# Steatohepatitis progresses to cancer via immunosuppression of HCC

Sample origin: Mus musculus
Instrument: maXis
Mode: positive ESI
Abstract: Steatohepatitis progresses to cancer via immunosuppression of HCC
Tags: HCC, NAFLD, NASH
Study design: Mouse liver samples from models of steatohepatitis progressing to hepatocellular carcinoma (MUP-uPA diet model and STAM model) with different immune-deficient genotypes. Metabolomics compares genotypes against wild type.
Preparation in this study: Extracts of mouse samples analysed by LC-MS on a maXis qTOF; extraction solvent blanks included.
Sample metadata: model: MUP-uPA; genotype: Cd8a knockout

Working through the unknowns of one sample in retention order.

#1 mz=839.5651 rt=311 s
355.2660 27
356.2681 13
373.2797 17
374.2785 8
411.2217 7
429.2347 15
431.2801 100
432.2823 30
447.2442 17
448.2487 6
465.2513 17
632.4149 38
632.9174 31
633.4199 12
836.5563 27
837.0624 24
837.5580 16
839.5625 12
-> Composition C48H80NaO10+; not identified further.

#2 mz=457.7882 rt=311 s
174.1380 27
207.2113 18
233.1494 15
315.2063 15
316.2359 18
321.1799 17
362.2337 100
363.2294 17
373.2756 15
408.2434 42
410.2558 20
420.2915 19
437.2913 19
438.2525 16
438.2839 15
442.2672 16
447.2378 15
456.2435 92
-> Unassigned.

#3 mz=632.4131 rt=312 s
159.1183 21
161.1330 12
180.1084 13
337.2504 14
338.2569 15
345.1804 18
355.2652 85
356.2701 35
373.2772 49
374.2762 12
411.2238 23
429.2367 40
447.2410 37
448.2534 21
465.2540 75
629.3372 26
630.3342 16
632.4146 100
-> Ion formula probably C36H58NO8+. A better scan would help confirm this.
Peak formulas, by exact mass: 159.1183 C12H15+; 161.1330 C12H17+; 337.2504 C24H33O+; 338.2569 C16H36NO6+; 355.2652 C24H35O2+; 373.2772 C24H37O3+; 447.2410 C25H35O7+; 632.4146 C36H58NO8+ (precursor)
